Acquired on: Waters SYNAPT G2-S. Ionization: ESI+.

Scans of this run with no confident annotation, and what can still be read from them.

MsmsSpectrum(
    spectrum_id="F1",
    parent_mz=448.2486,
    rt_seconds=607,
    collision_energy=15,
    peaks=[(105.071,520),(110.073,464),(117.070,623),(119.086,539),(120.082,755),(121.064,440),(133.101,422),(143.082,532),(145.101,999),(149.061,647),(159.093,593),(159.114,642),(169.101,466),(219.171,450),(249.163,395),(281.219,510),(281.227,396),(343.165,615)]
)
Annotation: Best ion formula, uncertain: C25H38NO4S+. This scan alone may not settle the call.

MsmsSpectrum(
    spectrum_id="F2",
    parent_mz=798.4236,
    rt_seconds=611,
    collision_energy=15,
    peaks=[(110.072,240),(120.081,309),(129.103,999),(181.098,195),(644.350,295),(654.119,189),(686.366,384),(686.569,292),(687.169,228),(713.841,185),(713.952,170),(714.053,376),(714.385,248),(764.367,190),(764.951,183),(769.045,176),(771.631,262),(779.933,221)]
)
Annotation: Low-mass fragments fit 129.103 C6H13N2O+, 120.081 C8H10N+. Formula: undetermined. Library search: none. The spectrum may be mixed.

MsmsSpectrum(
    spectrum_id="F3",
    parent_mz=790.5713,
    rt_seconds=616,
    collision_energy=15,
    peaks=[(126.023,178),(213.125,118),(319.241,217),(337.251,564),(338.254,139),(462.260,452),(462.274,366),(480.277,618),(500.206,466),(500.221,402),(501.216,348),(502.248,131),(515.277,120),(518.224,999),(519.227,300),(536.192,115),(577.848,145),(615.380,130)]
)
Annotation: Formula: undetermined. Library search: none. The spectrum may be mixed.

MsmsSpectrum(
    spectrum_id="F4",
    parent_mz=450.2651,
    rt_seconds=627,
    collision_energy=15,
    peaks=[(105.070,999,"C8H9+"),(107.085,386,"C8H11+"),(119.086,580,"C9H11+"),(126.022,991,"C2H8NO3S+"),(133.103,533),(135.117,815,"C10H15+"),(145.101,459,"C11H13+"),(147.117,970,"C11H15+"),(149.134,493),(157.100,380),(159.117,624,"C12H15+"),(161.132,794),(173.134,568,"C13H17+"),(177.127,465,"C12H17O+"),(282.228,805),(307.240,470),(325.250,688),(450.263,471,"precursor")]
)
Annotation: Likely CC(CC(=O)NCCS(=O)(=O)O)C1CCC2C3C(O)CC4CC(O)CCC4(C)C3CCC12C or a close isomer (C25H43NO6S, [M+H-2H2O]+). Likely class: Steroids and steroid derivatives. (p = 0.75)

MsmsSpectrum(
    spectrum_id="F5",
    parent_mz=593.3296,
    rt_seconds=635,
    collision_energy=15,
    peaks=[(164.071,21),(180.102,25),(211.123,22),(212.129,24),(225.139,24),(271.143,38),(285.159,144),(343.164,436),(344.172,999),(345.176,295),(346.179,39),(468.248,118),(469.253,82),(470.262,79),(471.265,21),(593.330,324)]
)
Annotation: Ion C33H45N4O6+, likely [M+H]+ of C33H44N4O6; structure open.

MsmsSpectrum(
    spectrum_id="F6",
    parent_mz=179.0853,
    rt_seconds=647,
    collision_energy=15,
    peaks=[(115.054,69,"C9H7+ (loss of C5H4)"),(128.062,76),(137.044,55),(141.069,79,"C11H9+ (loss of C3H2)"),(150.047,85),(151.054,308,"C12H7+ (loss of C2H4)"),(152.062,964,"C12H8+•"),(153.069,354),(163.055,81,"C13H7+ (loss of CH4)"),(164.062,105,"C13H8+•"),(165.070,988,"C13H9+ (loss of CH2)"),(166.073,110),(166.079,148),(167.086,220),(168.095,122),(176.062,508),(177.069,472),(179.084,999,"precursor")]
)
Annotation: Best ion formula, uncertain: C14H11+. (p = 0.89)

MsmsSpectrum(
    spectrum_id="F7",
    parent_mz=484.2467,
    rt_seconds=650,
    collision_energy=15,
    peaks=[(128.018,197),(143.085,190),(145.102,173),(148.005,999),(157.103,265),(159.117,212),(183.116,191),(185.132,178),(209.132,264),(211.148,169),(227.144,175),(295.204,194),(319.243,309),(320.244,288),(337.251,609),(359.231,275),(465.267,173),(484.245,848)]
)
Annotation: Low-mass fragments fit 159.117 C12H15+, 145.102 C11H13+. Formula: undetermined. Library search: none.

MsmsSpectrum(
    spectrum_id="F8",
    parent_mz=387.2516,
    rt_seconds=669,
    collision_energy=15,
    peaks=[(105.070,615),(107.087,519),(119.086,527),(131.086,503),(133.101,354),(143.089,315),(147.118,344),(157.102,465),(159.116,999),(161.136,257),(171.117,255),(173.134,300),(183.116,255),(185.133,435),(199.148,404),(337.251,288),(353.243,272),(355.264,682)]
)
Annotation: Composition C24H35O4+; not identified further. This scan alone may not settle the call.

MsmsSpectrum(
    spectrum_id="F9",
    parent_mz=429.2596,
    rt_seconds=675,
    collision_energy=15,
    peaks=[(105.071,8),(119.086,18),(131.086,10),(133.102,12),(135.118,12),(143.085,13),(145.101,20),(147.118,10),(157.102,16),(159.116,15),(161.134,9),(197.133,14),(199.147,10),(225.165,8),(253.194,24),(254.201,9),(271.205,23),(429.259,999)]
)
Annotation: Low-mass fragments fit 157.102 C12H13+, 147.118 C11H15+, 145.101 C11H13+, 133.102 C10H13+, 131.086 C10H11+, 119.086 C9H11+, 105.071 C8H9+. Formula: undetermined. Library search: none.

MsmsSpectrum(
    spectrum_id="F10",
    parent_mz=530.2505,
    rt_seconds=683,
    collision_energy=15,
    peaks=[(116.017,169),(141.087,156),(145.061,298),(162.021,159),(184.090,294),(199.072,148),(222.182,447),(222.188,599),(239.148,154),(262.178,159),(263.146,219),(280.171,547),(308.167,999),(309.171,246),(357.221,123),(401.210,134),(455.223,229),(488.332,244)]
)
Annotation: Neutral losses: C2H5NO2 to 455.223, C5H7NO3 to 401.210. Low-mass fragments fit 145.061 C5H9N2O3+. Formula: undetermined. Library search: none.

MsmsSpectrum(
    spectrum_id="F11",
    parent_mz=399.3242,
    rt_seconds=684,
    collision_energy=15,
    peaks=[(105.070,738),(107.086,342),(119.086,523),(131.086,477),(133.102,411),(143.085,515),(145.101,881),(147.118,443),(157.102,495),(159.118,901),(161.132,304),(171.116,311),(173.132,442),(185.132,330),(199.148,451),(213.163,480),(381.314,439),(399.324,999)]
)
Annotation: Low-mass fragments fit 173.132 C13H17+, 161.132 C12H17+, 157.102 C12H13+, 147.118 C11H15+, 145.101 C11H13+, 143.085 C11H11+, 133.102 C10H13+, 131.086 C10H11+, 119.086 C9H11+, 107.086 C8H11+, 105.070 C8H9+. Formula: undetermined. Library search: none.

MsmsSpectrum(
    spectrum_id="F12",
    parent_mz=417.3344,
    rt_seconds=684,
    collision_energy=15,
    peaks=[(105.070,572,"C8H9+"),(107.085,371,"C8H11+"),(119.086,476,"C9H11+"),(131.086,422,"C10H11+"),(133.101,481,"C10H13+"),(143.085,376,"C11H11+"),(145.101,999,"C11H13+"),(147.117,384,"C11H15+"),(157.101,491,"C12H13+"),(159.117,766,"C12H15+"),(161.132,277),(171.118,368,"C13H15+"),(173.133,478,"C13H17+"),(199.148,449,"C15H19+"),(213.164,460,"C16H21+"),(253.197,284),(381.314,543,"C27H41O+ (loss of 2 H2O)"),(399.324,895)]
)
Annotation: Ion C27H45O3+, likely [M+H-2H2O]+ of C27H48O5; structure open. (p = 0.84).
Chance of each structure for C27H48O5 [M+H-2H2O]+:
- 0.06 CC(CO)CC(O)CC(C)C1CCC2C3C(O)CC4CC(O)CCC4(C)C3CC(O)C12C
- 0.05 Latimerol, CC(CCCC(CO)CO)C1CCC2C3C(O)CC4CC(O)CCC4(C)C3CC(O)C12C
- 0.04 5beta-Bufol, CC(CCCC(C)(O)CO)C1CCC2C3C(O)CC4CC(O)CCC4(C)C3CC(O)C12C
- 0.85 something else

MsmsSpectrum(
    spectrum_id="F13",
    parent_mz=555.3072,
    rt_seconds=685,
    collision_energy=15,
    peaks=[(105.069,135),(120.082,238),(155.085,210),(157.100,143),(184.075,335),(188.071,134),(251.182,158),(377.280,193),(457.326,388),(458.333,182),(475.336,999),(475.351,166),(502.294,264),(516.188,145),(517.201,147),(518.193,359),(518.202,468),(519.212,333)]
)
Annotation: Low-mass fragments fit 155.085 C12H11+, 120.082 C8H10N+, 105.069 C8H9+. Formula: undetermined. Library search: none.

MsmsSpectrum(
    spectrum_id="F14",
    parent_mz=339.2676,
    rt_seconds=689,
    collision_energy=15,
    peaks=[(105.070,280,"C8H9+"),(107.087,205),(119.087,324,"C9H11+"),(131.086,344,"C10H11+"),(142.076,228),(143.086,354,"C11H11+"),(145.102,245,"C11H13+"),(155.086,218,"C12H11+"),(157.101,287,"C12H13+"),(159.118,198,"C12H15+"),(169.103,350),(171.117,293,"C13H15+"),(185.132,360,"C14H17+"),(199.148,195,"C15H19+"),(209.132,374),(210.136,509),(321.258,502,"C24H33+ (loss of H2O)"),(339.268,999,"precursor")]
)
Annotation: Best ion formula, uncertain: C24H35O+. This scan alone may not settle the call. (p = 0.78)

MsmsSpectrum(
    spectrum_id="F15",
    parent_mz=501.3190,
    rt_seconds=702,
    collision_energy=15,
    peaks=[(105.069,407,"C8H9+"),(119.086,460,"C9H11+"),(131.086,324,"C10H11+"),(143.085,369,"C11H11+"),(145.102,668,"C11H13+"),(157.101,447,"C12H13+"),(159.116,641,"C12H15+"),(171.117,402,"C13H15+"),(173.132,545,"C13H17+"),(185.133,544,"C14H17+"),(187.148,385,"C14H19+"),(199.148,337,"C15H19+"),(209.133,292,"C16H17+"),(211.148,300,"C16H19+"),(213.164,285,"C16H21+"),(319.242,345,"C24H31+"),(439.315,999),(501.320,507,"precursor")]
)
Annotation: Best ion formula, uncertain: C30H45O6+. (p = 0.79)
